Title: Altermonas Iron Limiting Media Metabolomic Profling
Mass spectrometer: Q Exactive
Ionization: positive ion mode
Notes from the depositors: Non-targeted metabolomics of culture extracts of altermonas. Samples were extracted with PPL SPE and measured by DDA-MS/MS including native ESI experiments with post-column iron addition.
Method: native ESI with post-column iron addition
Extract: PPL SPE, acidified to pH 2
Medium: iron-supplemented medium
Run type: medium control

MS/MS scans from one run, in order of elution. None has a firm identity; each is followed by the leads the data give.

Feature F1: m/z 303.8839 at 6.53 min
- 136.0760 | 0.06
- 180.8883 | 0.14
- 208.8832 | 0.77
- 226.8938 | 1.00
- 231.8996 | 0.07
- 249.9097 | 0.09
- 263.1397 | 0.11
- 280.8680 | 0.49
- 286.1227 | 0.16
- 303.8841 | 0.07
Reads as inorganic or metal-containing ion.

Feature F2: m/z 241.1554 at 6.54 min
- 98.0605 | 0.13 "C5H8NO+"
- 100.0763 | 0.68 "C5H10NO+"
- 128.0709 | 0.12 "C6H10NO2+"
- 181.1339 | 0.34 "C10H17N2O+"
- 200.1486 | 0.18
- 200.2011 | 0.37
- 209.1288 | 0.22 "C11H17N2O2+"
- 213.1602 | 0.11 "C11H21N2O2+"
- 223.1081 | 0.10
- 241.1549 | 1.00 "C12H21N2O3+ (precursor)"
Ion C12H21N2O3+, likely [M+H]+ of C12H20N2O3; structure open.
Chance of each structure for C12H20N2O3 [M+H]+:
- Methylcordysinin A, COC1CCC2C(=O)NC(CC(C)C)C(=O)N12 0.13
- Gallaecimonamide B, COC12CCCN1C(=O)C(CC(C)C)NC2=O 0.12
- none of these 0.75

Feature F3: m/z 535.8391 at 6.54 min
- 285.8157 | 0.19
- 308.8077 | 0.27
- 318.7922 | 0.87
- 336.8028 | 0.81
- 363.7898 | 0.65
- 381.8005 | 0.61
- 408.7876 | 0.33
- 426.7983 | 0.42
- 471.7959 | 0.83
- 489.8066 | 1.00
Reads as inorganic or metal-containing ion.

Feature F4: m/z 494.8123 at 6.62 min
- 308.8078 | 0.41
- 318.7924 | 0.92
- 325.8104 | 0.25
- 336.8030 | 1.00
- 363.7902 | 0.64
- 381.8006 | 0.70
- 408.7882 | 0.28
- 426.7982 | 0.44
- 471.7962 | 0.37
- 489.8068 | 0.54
Reads as inorganic or metal-containing ion.

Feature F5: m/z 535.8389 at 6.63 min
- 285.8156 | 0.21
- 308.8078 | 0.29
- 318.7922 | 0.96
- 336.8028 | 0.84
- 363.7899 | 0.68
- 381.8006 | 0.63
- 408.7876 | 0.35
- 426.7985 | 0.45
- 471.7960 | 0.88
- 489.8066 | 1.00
Reads as inorganic or metal-containing ion.

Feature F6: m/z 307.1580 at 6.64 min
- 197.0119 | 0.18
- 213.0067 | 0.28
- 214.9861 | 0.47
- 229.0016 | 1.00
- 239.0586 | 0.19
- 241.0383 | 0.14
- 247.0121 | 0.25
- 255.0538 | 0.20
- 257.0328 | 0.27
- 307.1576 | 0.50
No formula scored well. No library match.

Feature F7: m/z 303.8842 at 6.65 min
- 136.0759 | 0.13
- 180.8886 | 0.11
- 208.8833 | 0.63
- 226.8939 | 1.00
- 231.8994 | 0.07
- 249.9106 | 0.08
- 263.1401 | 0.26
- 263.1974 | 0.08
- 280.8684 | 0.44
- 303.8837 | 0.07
Reads as inorganic or metal-containing ion. This scan alone may not settle the call.

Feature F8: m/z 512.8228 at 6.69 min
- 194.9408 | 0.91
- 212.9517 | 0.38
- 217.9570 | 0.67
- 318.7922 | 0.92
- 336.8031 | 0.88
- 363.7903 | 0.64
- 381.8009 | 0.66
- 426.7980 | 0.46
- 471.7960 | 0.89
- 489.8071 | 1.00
Reads as inorganic or metal-containing ion.
